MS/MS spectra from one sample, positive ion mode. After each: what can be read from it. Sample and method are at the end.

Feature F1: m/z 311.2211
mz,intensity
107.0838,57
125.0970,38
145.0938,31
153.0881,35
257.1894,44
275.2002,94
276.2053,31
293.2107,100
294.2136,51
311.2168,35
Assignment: Ion formula C18H31O4+; adduct and structure open. Much of the strong signal is not assigned to this ion. Observed at 5.0 min.

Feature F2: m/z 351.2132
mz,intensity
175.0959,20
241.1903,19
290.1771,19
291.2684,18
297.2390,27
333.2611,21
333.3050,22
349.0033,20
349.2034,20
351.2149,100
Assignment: Tentative composition C18H32NaO5+. Another ion of the same compound would help confirm this. Much of the strong signal is not assigned to this ion. Observed at 5.0 min.

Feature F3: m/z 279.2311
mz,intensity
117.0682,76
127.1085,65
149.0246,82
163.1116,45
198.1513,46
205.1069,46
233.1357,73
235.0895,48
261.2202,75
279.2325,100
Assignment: Tentative composition C18H31O2+. A better scan would help confirm this. Much of the strong signal is not assigned to this ion. Observed at 5.0 min.

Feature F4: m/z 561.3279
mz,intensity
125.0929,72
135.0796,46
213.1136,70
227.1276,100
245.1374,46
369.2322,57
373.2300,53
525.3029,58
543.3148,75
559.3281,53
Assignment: Mass differences fit H2O to 543.3148, 2 H2O to 525.3029. No confident formula. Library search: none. Observed at 5.1 min.

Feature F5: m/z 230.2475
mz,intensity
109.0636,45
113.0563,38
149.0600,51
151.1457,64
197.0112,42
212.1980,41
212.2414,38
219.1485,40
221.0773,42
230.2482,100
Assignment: Tentative composition C14H32NO+. A better scan would help confirm this. Much of the strong signal is not assigned to this ion. Observed at 5.1 min.

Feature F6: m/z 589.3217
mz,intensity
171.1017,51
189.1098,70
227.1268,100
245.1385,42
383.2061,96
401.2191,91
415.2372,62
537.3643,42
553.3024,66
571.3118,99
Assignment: Ion formula C29H49O12+; adduct and structure open. A better scan would help confirm this. Observed at 5.2 min.

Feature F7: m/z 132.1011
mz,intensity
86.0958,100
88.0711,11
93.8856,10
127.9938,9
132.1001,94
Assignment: Tentative composition C6H14NO2+. A better scan would help confirm this. Observed at 5.2 min.
Peak assignments: 132.1001 C6H14NO2+ (precursor); 86.0958 C5H12N+ (loss of CH2O2)
Ranked candidates for C6H13NO2 [M+H]+: Leucine, CC(C)CC(N)C(=O)O 33%; Isoleucine, CCC(C)C(N)C(=O)O 4%; other 63%

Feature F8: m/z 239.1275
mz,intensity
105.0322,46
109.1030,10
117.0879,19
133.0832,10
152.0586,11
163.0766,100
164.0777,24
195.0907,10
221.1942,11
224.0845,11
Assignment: C13H19O4+; most likely C13H18O4 as [M+H]+. No structure assigned. Observed at 5.3 min.

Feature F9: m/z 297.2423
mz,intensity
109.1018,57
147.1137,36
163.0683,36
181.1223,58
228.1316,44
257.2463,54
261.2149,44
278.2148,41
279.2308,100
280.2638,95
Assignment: Ion formula C18H33O3+; adduct and structure open. Much of the strong signal is not assigned to this ion. Observed at 5.3 min.

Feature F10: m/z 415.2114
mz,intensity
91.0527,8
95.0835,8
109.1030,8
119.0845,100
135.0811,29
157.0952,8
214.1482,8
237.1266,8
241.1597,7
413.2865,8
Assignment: C24H31O6+; most likely C24H30O6 as [M+H]+. No structure assigned. A better scan would help confirm this. Observed at 5.3 min.
Peak assignments: 237.1266 C17H17O+; 119.0845 C9H11+

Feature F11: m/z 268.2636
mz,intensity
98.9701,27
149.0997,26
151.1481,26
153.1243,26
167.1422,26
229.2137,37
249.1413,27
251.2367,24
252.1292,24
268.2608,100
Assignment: Tentative composition C17H34NO+. Much of the strong signal is not assigned to this ion. Observed at 5.3 min.

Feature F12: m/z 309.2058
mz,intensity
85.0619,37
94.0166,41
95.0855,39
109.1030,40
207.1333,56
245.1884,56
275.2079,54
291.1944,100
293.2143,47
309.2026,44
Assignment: Ion formula C18H29O4+; adduct and structure open. Much of the strong signal is not assigned to this ion. Observed at 5.4 min.

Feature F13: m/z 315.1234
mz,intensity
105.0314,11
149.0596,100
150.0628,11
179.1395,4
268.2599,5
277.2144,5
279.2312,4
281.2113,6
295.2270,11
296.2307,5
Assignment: C18H19O5+; most likely C18H18O5 as [M+H]+. No structure assigned. Observed at 5.4 min.
Peak assignments: 149.0596 C9H9O2+
Ranked candidates for C18H18O5 [M+H]+: Diethylene glycol dibenzoate, O=C(OCCOCCOC(=O)c1ccccc1)c1ccccc1 31%; other 69%

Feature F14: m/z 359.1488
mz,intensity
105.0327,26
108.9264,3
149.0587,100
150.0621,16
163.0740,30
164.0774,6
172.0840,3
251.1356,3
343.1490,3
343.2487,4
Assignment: C20H23O6+; most likely C20H22O6 as [M+H]+. No structure assigned. A better scan would help confirm this. Observed at 5.5 min.
Peak assignments: 163.0740 C10H11O2+; 149.0587 C9H9O2+; 105.0327 C7H5O+
Ranked candidates for C20H22O6 [M+H]+: Triethylene glycol dibenzoate, O=C(OCCOCCOCCOC(=O)c1ccccc1)c1ccccc1 31%; other 69%

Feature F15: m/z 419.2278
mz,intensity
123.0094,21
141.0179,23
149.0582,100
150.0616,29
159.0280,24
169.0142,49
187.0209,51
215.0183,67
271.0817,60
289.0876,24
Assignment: Ion formula C20H35O9+; adduct and structure open. A better scan would help confirm this. Much of the strong signal is not assigned to this ion. Observed at 5.5 min.

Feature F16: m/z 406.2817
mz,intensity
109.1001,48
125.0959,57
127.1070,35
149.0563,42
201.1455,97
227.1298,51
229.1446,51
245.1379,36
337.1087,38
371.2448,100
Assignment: Tentative composition C20H40NO7+. A better scan would help confirm this. Much of the strong signal is not assigned to this ion. Observed at 5.6 min.

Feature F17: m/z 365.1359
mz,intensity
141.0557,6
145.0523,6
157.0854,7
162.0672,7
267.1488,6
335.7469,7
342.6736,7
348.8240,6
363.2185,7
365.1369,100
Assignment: Ion formula C20H22NaO5+; adduct and structure open. Another ion of the same compound would help confirm this. Observed at 5.7 min.

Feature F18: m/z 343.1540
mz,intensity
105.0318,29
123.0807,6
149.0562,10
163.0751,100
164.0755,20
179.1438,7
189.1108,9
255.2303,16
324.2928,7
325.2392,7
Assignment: Likely Di(propylene glycol) dibenzoate, CC(COCC(C)OC(=O)c1ccccc1)OC(=O)c1ccccc1 or a close isomer (C20H22O5, [M+H]+). Observed at 5.7 min.
Peak assignments: 189.1108 C9H17O4+; 163.0751 C10H11O2+; 123.0807 C8H11O+
Ranked candidates for C20H22O5 [M+H]+: Di(propylene glycol) dibenzoate, CC(COCC(C)OC(=O)c1ccccc1)OC(=O)c1ccccc1 43%; 2-(2-benzoyloxypropoxy)propyl benzoate, CC(COC(=O)c1ccccc1)OCC(C)OC(=O)c1ccccc1 7%; 3-(3-benzoyloxypropoxy)propyl benzoate, O=C(OCCCOCCCOC(=O)c1ccccc1)c1ccccc1 6%; other 44%

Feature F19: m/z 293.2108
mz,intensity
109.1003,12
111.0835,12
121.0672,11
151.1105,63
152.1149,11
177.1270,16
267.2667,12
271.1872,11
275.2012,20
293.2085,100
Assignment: Ion formula C18H29O3+; adduct and structure open. Observed at 5.7 min.

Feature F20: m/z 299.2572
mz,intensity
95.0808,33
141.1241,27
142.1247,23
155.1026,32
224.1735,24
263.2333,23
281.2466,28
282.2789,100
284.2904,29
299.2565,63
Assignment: Ion formula C18H35O3+; adduct and structure open. A better scan would help confirm this. Much of the strong signal is not assigned to this ion. Observed at 5.7 min.

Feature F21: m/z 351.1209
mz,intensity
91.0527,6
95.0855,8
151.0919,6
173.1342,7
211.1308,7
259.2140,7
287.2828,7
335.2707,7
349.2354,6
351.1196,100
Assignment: Ion formula C19H20NaO5+; adduct and structure open. Another ion of the same compound would help confirm this. Observed at 5.8 min.

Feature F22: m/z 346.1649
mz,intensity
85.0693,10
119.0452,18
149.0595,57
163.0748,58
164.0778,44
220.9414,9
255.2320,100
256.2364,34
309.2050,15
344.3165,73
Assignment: Tentative composition C19H24NO5+. Much of the strong signal is not assigned to this ion. Observed at 5.8 min.

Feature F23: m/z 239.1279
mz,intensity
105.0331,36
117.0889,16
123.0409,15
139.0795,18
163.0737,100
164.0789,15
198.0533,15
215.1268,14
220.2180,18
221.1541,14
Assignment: Tentative composition C13H19O4+. Much of the strong signal is not assigned to this ion. Observed at 5.8 min.

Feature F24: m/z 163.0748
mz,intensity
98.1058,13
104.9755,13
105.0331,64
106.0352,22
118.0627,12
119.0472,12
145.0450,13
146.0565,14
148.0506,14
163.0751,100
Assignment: Tentative composition C10H11O2+. A better scan would help confirm this. Observed at 5.9 min.

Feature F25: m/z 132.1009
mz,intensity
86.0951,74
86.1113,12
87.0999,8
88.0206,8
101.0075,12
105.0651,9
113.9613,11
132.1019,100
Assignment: Mass differences fit CH2O2 to 86.0951. No confident formula. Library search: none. Observed at 5.9 min.

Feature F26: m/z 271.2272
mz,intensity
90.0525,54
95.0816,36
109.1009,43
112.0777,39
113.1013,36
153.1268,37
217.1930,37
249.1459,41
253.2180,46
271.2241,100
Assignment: Tentative composition C16H31O3+. Much of the strong signal is not assigned to this ion. Observed at 5.9 min.

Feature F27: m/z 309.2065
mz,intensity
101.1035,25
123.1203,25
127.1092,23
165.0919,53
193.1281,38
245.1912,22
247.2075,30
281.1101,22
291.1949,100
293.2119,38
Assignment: Tentative composition C18H29O4+. Much of the strong signal is not assigned to this ion. Observed at 5.9 min.

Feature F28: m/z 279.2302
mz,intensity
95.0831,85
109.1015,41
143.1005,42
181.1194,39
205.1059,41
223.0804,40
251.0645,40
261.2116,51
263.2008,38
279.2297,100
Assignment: Tentative composition C18H31O2+. A better scan would help confirm this. Much of the strong signal is not assigned to this ion. Observed at 5.9 min.

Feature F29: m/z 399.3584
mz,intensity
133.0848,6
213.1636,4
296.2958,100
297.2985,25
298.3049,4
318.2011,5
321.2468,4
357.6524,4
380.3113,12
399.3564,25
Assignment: C23H47N2O3+; most likely C23H46N2O3 as [M+H]+. No structure assigned. Observed at 6.0 min.

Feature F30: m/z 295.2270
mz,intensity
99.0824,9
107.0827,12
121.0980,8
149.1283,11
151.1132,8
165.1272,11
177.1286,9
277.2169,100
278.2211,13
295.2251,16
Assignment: Ion formula C18H31O3+; adduct and structure open. Observed at 6.2 min.

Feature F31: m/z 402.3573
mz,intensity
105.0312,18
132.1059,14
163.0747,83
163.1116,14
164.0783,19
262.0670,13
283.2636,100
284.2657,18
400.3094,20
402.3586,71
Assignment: Ion formula C23H48NO4+; adduct and structure open. A better scan would help confirm this. Observed at 6.2 min.

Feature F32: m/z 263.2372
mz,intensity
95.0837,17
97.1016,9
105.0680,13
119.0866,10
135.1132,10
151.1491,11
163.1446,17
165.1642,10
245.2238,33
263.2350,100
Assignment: Ion formula C18H31O+; adduct and structure open. Observed at 6.3 min.

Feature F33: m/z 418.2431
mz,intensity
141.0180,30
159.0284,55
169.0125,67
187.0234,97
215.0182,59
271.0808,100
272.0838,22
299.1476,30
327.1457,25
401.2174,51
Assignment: C20H36NO8+; most likely C20H32O8 as [M+NH4]+. No structure assigned. Observed at 6.3 min.
Peak assignments: 401.2174 C20H33O8+ (loss of NH3); 299.1476 C15H23O6+; 215.0182 C8H7O7+; 187.0234 C7H7O6+; 169.0125 C7H5O5+; 159.0284 C6H7O5+; 141.0180 C6H5O4+

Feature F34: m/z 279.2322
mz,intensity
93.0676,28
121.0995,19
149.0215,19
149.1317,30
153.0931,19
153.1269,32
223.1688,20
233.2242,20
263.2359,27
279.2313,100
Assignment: Ion formula C18H31O2+; adduct and structure open. Observed at 6.5 min.

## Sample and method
Sample origin: Homo sapiens
MS platform: maXis
Preparation in this study: Swab samples analyzed by LC-MS on a C18 column in positive mode, maXis instrument.
Sample metadata: method: C18 column, positive mode, maXis; material: skin swab, foot
Title: Surferbiome London
